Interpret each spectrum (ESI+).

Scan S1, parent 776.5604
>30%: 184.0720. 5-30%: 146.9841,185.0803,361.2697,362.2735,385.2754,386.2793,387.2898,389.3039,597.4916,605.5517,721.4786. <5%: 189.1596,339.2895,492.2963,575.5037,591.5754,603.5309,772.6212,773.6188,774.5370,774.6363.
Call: Tentative composition C45H79NO7P+. Observed at 478 s.
Annotated peaks: 603.5309 C39H71O4+; 387.2898 C28H37N+•; 361.2697 C23H37O3+; 185.0803 C9H13O4+; 146.9841 C4H4O4P+

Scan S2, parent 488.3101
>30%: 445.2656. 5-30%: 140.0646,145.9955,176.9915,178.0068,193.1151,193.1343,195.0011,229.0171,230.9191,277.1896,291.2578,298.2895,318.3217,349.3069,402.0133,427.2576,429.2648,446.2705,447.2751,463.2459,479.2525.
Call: A weak lead: LPE O-18:1, C23H48NO6P, [M+Na]+. Observed at 454 s.
Annotated peaks: 445.2656 C21H43NaO6P+ (C2H5N lost); 277.1896 C14H30O3P+; 195.0011 C3H9NaO6P+; 176.9915 C3H7NaO5P+

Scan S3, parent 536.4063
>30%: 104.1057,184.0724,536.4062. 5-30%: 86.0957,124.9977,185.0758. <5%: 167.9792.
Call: Likely formula C28H58NO6P ([M+H]+, ion C28H59NO6P+). Class: Glycerophospholipids. A better scan would help confirm this. Observed at 463 s.
Annotated peaks: 536.4062 C28H59NO6P+ (precursor); 104.1057 C5H14NO+; 86.0957 C5H12N+

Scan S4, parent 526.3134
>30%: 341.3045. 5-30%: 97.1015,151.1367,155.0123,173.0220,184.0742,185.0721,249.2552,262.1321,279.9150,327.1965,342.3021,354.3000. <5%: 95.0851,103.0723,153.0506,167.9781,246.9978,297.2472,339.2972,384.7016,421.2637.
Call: Ion formula C24H49NO9P+; adduct and structure open. Observed at 466 s.

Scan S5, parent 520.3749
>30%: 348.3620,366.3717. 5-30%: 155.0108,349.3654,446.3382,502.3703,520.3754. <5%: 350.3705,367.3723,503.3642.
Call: Tentative composition C27H55NO6P+. A better scan would help confirm this. Observed at 505 s.

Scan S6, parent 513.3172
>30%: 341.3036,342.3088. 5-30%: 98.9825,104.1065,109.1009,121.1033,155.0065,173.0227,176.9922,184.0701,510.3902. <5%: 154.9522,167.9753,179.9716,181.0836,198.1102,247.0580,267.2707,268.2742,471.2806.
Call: A weak lead: LPG 18:0, C24H49O9P, [M+H]+. A better scan would help confirm this. Observed at 465 s.
Annotated peaks: 341.3036 C21H41O3+; 109.1009 C8H13+; 98.9825 H4O4P+

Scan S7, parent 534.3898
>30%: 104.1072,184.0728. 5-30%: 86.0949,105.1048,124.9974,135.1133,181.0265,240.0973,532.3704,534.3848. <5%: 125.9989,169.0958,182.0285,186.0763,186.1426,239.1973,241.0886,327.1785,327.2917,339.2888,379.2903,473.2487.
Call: A weak lead: LPC O-20:2, C28H56NO6P, [M+H]+. A better scan would help confirm this. Observed at 437 s.
Annotated peaks: 534.3848 C28H57NO6P+ (precursor); 240.0973 C8H19NO5P+; 104.1072 C5H14NO+; 86.0949 C5H12N+

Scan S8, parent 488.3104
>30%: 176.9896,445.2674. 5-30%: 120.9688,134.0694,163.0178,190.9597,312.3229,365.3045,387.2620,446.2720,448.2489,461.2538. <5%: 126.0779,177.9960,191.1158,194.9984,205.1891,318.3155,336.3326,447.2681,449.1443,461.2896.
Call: Likely formula C23H48NO6P ([M+Na]+, ion C23H48NNaO6P+). Class: Glycerophospholipids. Observed at 456 s.
Annotated peaks: 445.2674 C21H43NaO6P+ (C2H5N lost); 312.3229 C20H42NO+

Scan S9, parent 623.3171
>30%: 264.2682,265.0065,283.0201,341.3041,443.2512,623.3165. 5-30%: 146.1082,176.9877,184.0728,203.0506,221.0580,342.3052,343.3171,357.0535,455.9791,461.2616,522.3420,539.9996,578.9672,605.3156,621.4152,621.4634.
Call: Precursor loses C6H10O5 to 461.2616, C6H12O6 to 443.2512. Observed at 437 s.

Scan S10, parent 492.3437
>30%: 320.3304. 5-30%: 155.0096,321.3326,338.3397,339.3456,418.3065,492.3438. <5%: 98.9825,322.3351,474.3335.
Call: Ion formula C25H51NO6P+; adduct and structure open. Observed at 463 s.

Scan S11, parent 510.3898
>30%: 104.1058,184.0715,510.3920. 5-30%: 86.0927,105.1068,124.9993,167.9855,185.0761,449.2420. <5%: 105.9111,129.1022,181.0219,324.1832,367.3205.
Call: Likely formula C26H56NO6P ([M+H]+, ion C26H57NO6P+). Class: Glycerophospholipids. A better scan would help confirm this. Observed at 453 s.
Annotated peaks: 510.3920 C26H57NO6P+ (precursor); 124.9993 C2H6O4P+; 104.1058 C5H14NO+

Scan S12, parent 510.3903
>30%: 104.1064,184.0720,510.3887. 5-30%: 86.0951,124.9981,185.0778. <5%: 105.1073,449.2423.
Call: Probably LPC O-18:0, C26H56NO6P, as [M+H]+. Observed at 455 s.
Annotated peaks: 510.3887 C26H57NO6P+ (precursor); 124.9981 C2H6O4P+; 104.1064 C5H14NO+; 86.0951 C5H12N+

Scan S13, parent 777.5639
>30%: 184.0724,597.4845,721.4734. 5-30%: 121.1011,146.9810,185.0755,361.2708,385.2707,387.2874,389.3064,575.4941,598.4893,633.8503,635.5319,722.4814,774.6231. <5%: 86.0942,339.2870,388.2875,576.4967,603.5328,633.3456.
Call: A weak lead: PE O-40:7, C45H78NO7P, [M+H]+. The selected precursor is its M+1 isotope peak. Observed at 490 s.

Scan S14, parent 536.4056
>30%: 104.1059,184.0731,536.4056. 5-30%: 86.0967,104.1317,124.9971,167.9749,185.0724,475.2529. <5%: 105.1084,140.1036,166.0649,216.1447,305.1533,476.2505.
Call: Ion formula C28H59NO6P+; adduct and structure open. A better scan would help confirm this. Observed at 462 s.

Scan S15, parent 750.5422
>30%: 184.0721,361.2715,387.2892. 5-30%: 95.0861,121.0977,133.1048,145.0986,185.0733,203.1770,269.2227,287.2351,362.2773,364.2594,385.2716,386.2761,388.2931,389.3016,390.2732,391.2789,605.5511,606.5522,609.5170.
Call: Ion formula C43H77NO7P+; adduct and structure open. A better scan would help confirm this. Observed at 491 s.
Annotated peaks: 605.5511 C42H71NO+•; 390.2732 C20H41NO4P+; 389.3016 C25H41O3+; 387.2892 C28H37N+•; 385.2716 C25H37O3+; 361.2715 C23H37O3+; 287.2351 C20H31O+; 203.1770 C15H23+

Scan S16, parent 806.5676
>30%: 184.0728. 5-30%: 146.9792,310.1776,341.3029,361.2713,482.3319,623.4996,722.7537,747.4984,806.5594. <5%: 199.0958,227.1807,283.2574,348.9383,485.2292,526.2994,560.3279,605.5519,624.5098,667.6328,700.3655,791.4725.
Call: Probably PC 38:6, C46H80NO8P, as [M+H]+. Observed at 441 s.
Annotated peaks: 806.5594 C46H81NO8P+ (precursor); 624.5098 C44H66NO+; 623.4996 C41H67O4+; 361.2713 C23H37O3+; 341.3029 C21H41O3+; 310.1776 C20H24NO2+; 199.0958 C10H15O4+

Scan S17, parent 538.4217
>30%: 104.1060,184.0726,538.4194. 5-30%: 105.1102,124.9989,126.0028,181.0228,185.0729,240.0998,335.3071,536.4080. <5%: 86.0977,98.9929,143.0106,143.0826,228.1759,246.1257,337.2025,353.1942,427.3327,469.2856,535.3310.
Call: A weak lead: LPC O-20:0, C28H60NO6P, [M+H]+. A better scan would help confirm this. Observed at 503 s.
Annotated peaks: 538.4194 C28H61NO6P+ (precursor); 124.9989 C2H6O4P+; 104.1060 C5H14NO+

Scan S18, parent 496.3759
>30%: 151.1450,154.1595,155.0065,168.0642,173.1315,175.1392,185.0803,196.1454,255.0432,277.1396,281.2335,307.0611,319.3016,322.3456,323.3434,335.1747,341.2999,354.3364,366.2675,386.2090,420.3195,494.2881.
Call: Ion formula C25H55NO6P+; adduct and structure open. A better scan would help confirm this. Observed at 497 s.

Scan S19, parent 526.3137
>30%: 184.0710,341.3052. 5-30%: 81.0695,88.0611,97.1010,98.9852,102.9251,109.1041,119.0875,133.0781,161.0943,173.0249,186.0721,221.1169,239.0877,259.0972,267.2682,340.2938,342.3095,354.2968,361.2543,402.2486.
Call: Ion formula C24H49NO9P+; adduct and structure open. Observed at 467 s.

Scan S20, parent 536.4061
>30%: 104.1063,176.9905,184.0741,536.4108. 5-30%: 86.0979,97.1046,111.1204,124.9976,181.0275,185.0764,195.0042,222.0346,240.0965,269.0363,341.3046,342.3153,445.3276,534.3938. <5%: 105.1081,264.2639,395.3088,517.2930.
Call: Ion formula C28H59NO6P+; adduct and structure open. A better scan would help confirm this. Observed at 466 s.

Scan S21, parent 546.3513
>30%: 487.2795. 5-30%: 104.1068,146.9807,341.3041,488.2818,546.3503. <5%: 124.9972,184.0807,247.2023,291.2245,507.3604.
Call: A weak lead: LPC 18:0, C26H54NO7P, [M+Na]+. Observed at 444 s.

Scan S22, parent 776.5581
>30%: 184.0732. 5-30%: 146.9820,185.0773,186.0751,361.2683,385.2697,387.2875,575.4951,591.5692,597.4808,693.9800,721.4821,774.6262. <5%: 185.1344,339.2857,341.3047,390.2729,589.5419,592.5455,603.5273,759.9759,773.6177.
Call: Tentative composition C45H79NO7P+. Observed at 482 s.

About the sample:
Organism: Homo sapiens
Instrument: maXis
Run details: extract: ethyl acetate and methanol; method: Bruker maXis Impact II, C18 reversed-phase LC-MS/MS; clinical group: cystic fibrosis; material: sputum
Study: Longitudinal CF Sputum Samples
Accession: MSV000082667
